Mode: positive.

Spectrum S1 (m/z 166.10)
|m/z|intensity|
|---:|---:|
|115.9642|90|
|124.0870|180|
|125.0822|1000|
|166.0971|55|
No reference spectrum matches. Formula: undetermined. tR 9.0 min.

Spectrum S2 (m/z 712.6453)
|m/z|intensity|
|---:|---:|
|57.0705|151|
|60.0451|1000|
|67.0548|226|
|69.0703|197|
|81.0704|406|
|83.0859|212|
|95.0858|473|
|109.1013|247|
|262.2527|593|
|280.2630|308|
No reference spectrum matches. Formula: undetermined. Fragments with one fitting formula: 109.1013 C8H13+, 95.0858 C7H11+, 83.0859 C6H11+, 81.0704 C6H9+, 69.0703 C5H9+. tR 9.0 min.

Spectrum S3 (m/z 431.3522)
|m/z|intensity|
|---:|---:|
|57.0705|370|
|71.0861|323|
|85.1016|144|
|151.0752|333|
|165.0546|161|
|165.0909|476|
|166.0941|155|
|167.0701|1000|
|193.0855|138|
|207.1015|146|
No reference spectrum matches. Formula: undetermined. Fragments with one fitting formula: 85.1016 C6H13+, 71.0861 C5H11+. tR 9.0 min.

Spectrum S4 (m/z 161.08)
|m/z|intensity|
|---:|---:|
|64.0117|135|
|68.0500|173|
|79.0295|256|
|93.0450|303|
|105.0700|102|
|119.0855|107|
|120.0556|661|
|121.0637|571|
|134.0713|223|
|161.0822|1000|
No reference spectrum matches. Formula: undetermined. Fragments with one fitting formula: 93.0450 C5H5N2+, 79.0295 C4H3N2+, 68.0500 C4H6N+. tR 9.0 min.

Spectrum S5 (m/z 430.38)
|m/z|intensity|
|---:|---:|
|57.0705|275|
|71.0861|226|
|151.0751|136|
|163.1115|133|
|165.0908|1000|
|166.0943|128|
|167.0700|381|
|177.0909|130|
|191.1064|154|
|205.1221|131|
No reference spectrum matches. Formula: undetermined. Fragments with one fitting formula: 71.0861 C5H11+. tR 9.0 min.

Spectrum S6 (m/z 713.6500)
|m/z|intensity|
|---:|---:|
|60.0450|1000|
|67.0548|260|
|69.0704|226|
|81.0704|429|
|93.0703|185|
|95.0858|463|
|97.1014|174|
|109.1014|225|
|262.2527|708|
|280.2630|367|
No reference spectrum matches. Formula: undetermined. Fragments with one fitting formula: 109.1014 C8H13+, 97.1014 C7H13+, 95.0858 C7H11+, 93.0703 C7H9+, 81.0704 C6H9+, 69.0704 C5H9+, 67.0548 C5H7+. tR 9.0 min.

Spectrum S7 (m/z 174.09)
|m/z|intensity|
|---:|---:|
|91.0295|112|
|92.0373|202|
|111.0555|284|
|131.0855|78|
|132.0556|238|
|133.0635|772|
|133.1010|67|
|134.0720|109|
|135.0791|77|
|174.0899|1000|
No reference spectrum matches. Formula: undetermined. Fragments with one fitting formula: 134.0720 C7H8N3+, 132.0556 C7H6N3+, 131.0855 C10H11+. tR 9.0 min.

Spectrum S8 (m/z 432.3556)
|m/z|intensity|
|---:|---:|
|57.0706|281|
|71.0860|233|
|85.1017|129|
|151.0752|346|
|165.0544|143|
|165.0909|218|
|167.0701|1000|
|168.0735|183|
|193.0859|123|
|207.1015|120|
Ion formula probably C28H47O3+. What was isolated is the M+1 isotope of that ion. (p = 0.54). tR 9.0 min.

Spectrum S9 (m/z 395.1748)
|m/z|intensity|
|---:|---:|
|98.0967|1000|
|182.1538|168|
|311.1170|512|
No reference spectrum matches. Formula: undetermined. Fragments with one fitting formula: 98.0967 C6H12N+. tR 9.0 min.

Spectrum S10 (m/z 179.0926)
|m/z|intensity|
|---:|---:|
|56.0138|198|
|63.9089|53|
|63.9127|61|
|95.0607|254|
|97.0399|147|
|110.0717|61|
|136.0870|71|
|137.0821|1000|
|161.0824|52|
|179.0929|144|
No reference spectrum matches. Formula: undetermined. Fragments with one fitting formula: 161.0824 C8H9N4+, 137.0821 C6H9N4+, 136.0870 C7H10N3+, 110.0717 C5H8N3+, 97.0399 C4H5N2O+, 95.0607 C5H7N2+. tR 9.0 min.

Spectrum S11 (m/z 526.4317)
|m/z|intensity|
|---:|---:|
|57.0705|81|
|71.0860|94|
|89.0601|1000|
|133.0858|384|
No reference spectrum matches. Formula: undetermined. Fragments with one fitting formula: 133.0858 C6H13O3+, 89.0601 C4H9O2+, 71.0860 C5H11+. tR 9.0 min.

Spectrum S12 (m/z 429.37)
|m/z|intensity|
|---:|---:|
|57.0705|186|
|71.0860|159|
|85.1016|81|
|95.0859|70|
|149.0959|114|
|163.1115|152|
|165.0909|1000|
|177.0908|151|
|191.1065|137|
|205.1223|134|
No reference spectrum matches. Formula: undetermined. Fragments with one fitting formula: 149.0959 C10H13O+, 95.0859 C7H11+, 85.1016 C6H13+, 71.0860 C5H11+. tR 9.0 min.

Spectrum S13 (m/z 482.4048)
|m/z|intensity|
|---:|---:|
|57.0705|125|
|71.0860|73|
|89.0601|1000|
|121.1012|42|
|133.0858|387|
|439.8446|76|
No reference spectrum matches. Formula: undetermined. Fragments with one fitting formula: 133.0858 C6H13O3+, 89.0601 C4H9O2+, 71.0860 C5H11+, 57.0705 C4H9+. tR 9.0 min.

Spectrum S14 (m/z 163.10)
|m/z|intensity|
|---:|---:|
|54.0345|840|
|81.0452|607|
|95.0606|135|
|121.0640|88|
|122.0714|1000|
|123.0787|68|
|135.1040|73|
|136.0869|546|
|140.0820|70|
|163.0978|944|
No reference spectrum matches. Formula: undetermined. Fragments with one fitting formula: 95.0606 C5H7N2+, 81.0452 C4H5N2+. tR 9.0 min.

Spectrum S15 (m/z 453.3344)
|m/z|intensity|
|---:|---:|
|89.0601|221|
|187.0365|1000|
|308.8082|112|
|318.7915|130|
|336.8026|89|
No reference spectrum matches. Formula: undetermined. Fragments with one fitting formula: 89.0601 C4H9O2+. tR 9.0 min.

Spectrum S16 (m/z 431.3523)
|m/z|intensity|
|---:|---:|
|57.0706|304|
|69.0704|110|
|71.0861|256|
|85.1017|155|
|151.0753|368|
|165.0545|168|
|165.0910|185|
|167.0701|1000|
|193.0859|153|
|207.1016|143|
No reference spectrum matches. Formula: undetermined. Fragments with one fitting formula: 85.1017 C6H13+, 71.0861 C5H11+, 69.0704 C5H9+. tR 9.0 min.

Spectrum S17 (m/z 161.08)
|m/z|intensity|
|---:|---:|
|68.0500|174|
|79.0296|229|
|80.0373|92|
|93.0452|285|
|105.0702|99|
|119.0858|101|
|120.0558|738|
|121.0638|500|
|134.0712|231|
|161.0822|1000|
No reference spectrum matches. Formula: undetermined. Fragments with one fitting formula: 93.0452 C5H5N2+, 79.0296 C4H3N2+, 68.0500 C4H6N+. tR 9.0 min.

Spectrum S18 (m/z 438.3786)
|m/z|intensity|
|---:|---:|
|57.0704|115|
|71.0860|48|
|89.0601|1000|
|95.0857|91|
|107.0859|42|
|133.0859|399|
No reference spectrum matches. Formula: undetermined. Fragments with one fitting formula: 133.0859 C6H13O3+, 95.0857 C7H11+, 89.0601 C4H9O2+, 57.0704 C4H9+. tR 9.1 min.

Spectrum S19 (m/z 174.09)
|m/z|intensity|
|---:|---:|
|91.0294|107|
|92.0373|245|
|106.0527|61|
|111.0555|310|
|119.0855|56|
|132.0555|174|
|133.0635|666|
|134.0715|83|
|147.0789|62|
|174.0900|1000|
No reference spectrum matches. Formula: undetermined. Fragments with one fitting formula: 134.0715 C7H8N3+, 132.0555 C7H6N3+, 119.0855 C9H11+. tR 9.1 min.

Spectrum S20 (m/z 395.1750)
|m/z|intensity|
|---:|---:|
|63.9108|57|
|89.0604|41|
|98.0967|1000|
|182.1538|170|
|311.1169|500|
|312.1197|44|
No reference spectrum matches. Formula: undetermined. Fragments with one fitting formula: 98.0967 C6H12N+. tR 9.1 min.

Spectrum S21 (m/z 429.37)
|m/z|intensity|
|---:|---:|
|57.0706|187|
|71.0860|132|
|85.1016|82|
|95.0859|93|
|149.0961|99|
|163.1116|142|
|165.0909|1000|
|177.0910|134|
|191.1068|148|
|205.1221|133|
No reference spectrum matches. Formula: undetermined. Fragments with one fitting formula: 163.1116 C11H15O+, 149.0961 C10H13O+, 95.0859 C7H11+, 85.1016 C6H13+, 71.0860 C5H11+. tR 9.1 min.

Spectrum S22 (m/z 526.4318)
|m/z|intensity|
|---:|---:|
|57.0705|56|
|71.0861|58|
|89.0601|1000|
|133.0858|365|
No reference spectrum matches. Formula: undetermined. Fragments with one fitting formula: 133.0858 C6H13O3+, 89.0601 C4H9O2+, 71.0861 C5H11+. tR 9.1 min.

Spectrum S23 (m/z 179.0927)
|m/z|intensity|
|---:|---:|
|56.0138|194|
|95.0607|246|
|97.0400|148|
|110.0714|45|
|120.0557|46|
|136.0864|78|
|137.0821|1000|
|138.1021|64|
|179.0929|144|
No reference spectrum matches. Formula: undetermined. Fragments with one fitting formula: 137.0821 C6H9N4+, 97.0400 C4H5N2O+, 95.0607 C5H7N2+. tR 9.1 min.

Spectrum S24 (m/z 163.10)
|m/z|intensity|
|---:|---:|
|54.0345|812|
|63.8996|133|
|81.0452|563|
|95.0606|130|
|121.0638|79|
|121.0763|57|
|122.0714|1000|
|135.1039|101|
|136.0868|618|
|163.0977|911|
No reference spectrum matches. Formula: undetermined. Fragments with one fitting formula: 121.0763 C7H9N2+, 95.0606 C5H7N2+, 81.0452 C4H5N2+. tR 9.1 min.

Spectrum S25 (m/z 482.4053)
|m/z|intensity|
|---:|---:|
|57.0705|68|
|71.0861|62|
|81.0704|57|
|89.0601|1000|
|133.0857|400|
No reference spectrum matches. Formula: undetermined. Fragments with one fitting formula: 133.0857 C6H13O3+, 89.0601 C4H9O2+, 81.0704 C6H9+, 71.0861 C5H11+, 57.0705 C4H9+. tR 9.1 min.

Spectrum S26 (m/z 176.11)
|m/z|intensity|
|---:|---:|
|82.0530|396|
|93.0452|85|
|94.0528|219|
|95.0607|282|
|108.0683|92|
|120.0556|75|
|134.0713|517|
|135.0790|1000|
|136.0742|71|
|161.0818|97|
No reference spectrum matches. Formula: undetermined. tR 9.1 min.

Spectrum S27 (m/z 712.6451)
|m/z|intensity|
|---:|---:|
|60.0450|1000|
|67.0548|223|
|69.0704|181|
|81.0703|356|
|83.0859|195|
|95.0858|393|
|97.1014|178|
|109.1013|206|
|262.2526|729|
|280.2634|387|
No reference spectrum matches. Formula: undetermined. Fragments with one fitting formula: 109.1013 C8H13+, 97.1014 C7H13+, 95.0858 C7H11+, 83.0859 C6H11+, 81.0703 C6H9+, 69.0704 C5H9+, 67.0548 C5H7+. tR 9.1 min.

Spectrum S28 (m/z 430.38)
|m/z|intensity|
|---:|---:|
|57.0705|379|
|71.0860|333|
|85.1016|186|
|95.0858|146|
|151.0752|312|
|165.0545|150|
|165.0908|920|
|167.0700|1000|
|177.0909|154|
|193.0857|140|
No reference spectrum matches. Formula: undetermined. Fragments with one fitting formula: 95.0858 C7H11+, 85.1016 C6H13+, 71.0860 C5H11+. tR 9.1 min.

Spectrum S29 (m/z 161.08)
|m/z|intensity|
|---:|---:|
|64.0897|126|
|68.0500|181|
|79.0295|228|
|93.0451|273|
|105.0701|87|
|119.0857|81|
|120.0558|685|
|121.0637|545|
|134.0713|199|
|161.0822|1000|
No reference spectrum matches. Formula: undetermined. Fragments with one fitting formula: 93.0451 C5H5N2+, 79.0295 C4H3N2+, 68.0500 C4H6N+. tR 9.1 min.

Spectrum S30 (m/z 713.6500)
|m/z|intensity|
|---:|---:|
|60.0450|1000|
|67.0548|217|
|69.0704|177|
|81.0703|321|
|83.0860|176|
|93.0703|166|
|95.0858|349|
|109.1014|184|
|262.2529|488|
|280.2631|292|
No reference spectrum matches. Formula: undetermined. Fragments with one fitting formula: 109.1014 C8H13+, 95.0858 C7H11+, 93.0703 C7H9+, 83.0860 C6H11+, 81.0703 C6H9+, 69.0704 C5H9+, 67.0548 C5H7+. tR 9.1 min.

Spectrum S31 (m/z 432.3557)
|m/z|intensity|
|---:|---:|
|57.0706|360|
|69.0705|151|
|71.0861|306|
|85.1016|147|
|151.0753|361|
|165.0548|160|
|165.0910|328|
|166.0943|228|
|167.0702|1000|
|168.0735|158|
Ion formula probably C28H47O3+. What was isolated is the M+1 isotope of that ion. (p = 0.78). tR 9.1 min.

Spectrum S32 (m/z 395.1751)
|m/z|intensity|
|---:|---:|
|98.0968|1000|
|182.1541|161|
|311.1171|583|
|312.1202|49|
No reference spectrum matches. Formula: undetermined. Fragments with one fitting formula: 98.0968 C6H12N+. tR 9.1 min.

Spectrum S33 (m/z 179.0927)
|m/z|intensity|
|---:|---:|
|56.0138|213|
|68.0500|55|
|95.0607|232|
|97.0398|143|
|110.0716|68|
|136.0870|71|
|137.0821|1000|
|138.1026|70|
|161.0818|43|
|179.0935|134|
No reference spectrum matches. Formula: undetermined. Fragments with one fitting formula: 137.0821 C6H9N4+, 136.0870 C7H10N3+, 110.0716 C5H8N3+, 97.0398 C4H5N2O+, 95.0607 C5H7N2+, 68.0500 C4H6N+. tR 9.1 min.

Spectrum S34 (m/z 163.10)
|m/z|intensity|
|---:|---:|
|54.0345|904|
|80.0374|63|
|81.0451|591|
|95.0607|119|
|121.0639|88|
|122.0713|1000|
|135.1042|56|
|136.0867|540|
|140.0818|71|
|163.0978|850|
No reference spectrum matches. Formula: undetermined. Fragments with one fitting formula: 95.0607 C5H7N2+, 81.0451 C4H5N2+. tR 9.1 min.

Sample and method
Species: Euphorbiaceae
Mass spectrometer: Q-Exactive Plus
Preparation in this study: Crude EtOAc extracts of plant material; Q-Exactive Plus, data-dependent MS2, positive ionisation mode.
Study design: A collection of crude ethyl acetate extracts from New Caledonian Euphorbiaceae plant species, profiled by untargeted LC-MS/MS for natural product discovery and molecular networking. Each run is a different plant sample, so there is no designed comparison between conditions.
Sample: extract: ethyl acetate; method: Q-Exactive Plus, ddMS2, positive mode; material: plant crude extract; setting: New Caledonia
Study: New Caledonian Euphorbiaceae part1
Keywords: euphorbiaceae, new-caledonia
